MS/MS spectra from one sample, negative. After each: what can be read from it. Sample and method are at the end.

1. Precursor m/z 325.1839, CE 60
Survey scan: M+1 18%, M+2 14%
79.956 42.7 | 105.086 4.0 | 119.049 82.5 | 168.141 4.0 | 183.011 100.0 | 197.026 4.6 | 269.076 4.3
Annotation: Ion formula probably C18H29O3S-. The call may need more than this one scan. Retention time: 4.8 min.

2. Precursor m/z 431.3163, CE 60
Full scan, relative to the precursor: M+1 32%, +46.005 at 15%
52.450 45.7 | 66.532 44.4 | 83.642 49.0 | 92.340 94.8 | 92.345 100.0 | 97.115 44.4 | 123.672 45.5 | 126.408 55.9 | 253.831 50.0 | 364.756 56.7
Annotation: Ion formula probably C27H43O4-. Some main peaks are unassigned, so the spectrum may be mixed. Retention time: 9.0 min.

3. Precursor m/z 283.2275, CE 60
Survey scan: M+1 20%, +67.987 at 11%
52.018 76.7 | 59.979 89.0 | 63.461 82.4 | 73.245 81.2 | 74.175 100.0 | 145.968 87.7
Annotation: Ion formula probably C17H31O3-. Some main peaks are unassigned, so the spectrum may be mixed. Retention time: 9.9 min.

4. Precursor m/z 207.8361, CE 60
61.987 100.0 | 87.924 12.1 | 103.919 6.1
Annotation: Likely inorganic or metal-containing ion. The spectrum may be mixed. Retention time: 0.9 min.

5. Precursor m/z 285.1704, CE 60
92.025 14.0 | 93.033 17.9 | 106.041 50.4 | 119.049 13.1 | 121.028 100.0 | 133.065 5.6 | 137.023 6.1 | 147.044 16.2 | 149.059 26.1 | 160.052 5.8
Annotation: Ion formula probably C15H25O5-. A better scan would help confirm this. The spectrum may be mixed. Retention time: 3.8 min.

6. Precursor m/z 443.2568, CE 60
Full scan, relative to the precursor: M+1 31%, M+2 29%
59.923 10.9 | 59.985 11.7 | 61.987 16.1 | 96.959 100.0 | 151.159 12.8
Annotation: Ion formula probably C24H40ClO5-. Another ion of the same compound would help confirm this. Some main peaks are unassigned, so the spectrum may be mixed. Retention time: 4.5 min.

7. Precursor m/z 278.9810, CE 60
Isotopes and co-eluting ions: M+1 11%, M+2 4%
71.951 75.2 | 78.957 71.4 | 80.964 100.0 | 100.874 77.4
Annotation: Likely inorganic or metal-containing ion. Retention time: 1.5 min.

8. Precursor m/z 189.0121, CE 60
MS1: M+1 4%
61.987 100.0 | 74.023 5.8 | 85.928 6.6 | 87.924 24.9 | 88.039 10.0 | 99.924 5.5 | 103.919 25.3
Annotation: Likely inorganic or metal-containing ion. Retention time: 1.4 min.

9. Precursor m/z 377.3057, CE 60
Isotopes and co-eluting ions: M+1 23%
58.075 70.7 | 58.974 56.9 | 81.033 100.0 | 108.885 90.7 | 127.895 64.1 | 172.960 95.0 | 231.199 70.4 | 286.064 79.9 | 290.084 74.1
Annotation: Ion formula probably C24H41O3-. Some main peaks are unassigned, so the spectrum may be mixed. Retention time: 10.1 min.

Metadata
Species: Rattus norvegicus
Mass spectrometer: Thermo Q Exactive Orbitrap
Time: 2 weeks
Health: CCl4-induced liver fibrosis
Material: feces
Dose: 100 mg/kg body weight
Sample: treatment: 40% CCl4 + corn oil(Two times each week); chromatography: Reversed phase; ACQUITY UPLC HSS T3 (100 x 2.1mm, 1.8um)
Project: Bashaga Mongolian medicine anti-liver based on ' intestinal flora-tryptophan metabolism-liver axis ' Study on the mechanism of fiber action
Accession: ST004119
